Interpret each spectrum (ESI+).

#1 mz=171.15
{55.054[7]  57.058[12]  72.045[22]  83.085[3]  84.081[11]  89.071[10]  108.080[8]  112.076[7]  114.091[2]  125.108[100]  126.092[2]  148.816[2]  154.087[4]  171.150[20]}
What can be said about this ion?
Low-mass fragments fit 125.108 C7H13N2+, 112.076 C6H10NO+, 89.071 C3H9N2O+, 84.081 C5H10N+, 72.045 C3H6NO+, 55.054 C4H7+. tR 0.6 min.

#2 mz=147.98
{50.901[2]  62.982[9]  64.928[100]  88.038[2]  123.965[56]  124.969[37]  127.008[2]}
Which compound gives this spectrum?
Reads as inorganic or metal-containing ion. Estimated probability 0.80. tR 0.6 min.

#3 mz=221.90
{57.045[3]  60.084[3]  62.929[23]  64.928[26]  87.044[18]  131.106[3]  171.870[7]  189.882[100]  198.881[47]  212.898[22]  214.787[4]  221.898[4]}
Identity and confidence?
Reads as inorganic or metal-containing ion. Estimated probability 0.80. tR 0.7 min.

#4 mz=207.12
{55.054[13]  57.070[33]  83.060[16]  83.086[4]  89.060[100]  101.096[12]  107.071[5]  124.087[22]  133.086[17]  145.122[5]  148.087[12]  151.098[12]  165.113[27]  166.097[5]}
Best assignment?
Low-mass fragments fit 133.086 C6H13O3+, 124.087 C6H10N3+, 83.060 C4H7N2+, 57.070 C4H9+, 55.054 C4H7+. Commonly read as 133.086 (polyethylene glycol unit), though other structures fit. tR 0.7 min.

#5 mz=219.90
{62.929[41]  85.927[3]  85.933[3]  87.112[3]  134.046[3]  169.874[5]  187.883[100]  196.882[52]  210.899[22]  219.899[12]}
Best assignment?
Reads as inorganic or metal-containing ion. Estimated probability 0.80. tR 0.7 min.

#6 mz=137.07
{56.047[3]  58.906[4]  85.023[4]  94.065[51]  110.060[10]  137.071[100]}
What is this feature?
Low-mass fragments fit 110.060 C6H8NO+, 94.065 C6H8N+. tR 0.7 min.

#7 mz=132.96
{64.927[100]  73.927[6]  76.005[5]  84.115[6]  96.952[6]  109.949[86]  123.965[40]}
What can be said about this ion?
Reads as inorganic or metal-containing ion. Estimated probability 0.80. tR 0.7 min.

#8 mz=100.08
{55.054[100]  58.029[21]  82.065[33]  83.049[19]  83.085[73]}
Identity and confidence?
Not annotated. tR 0.8 min.

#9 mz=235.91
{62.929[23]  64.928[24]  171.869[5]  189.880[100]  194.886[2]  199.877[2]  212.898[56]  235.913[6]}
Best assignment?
Reads as inorganic or metal-containing ion. Estimated probability 0.80. tR 0.8 min.

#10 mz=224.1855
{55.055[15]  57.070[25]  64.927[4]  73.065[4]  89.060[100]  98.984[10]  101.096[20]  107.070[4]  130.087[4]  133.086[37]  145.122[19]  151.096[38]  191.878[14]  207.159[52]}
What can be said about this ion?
No confident match or formula. tR 0.8 min.

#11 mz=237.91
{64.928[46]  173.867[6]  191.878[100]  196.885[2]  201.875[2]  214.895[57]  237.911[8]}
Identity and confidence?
Reads as inorganic or metal-containing ion. Estimated probability 0.80. tR 0.8 min.

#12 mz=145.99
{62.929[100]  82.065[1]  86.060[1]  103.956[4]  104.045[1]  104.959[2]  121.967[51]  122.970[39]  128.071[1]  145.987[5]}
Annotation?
Reads as inorganic or metal-containing ion. Estimated probability 0.80. tR 0.9 min.

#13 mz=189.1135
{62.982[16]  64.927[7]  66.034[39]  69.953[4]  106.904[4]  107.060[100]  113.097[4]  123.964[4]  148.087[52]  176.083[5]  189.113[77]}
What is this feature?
Low-mass fragments fit 148.087 C8H10N3+, 107.060 C6H7N2+, 66.034 C4H4N+. tR 0.9 min.

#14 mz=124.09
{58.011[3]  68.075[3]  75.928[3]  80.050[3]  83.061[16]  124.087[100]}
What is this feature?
Unknown. tR 0.9 min.

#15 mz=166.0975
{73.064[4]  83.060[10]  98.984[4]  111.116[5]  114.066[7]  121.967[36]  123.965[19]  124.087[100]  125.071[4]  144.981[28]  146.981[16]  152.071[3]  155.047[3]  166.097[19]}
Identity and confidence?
Low-mass fragments fit 124.087 C6H10N3+, 83.060 C4H7N2+. tR 0.9 min.

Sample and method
Species: Homo sapiens
Mass spectrometer: Q Exactive
This injection: clinical group: resistant hypertension patients; method: pHILIC, Q Exactive, positive mode MS/MS; extract: chloroform/methanol/water (1:3:1); material: urine; smoking: ExSmoker
Dataset: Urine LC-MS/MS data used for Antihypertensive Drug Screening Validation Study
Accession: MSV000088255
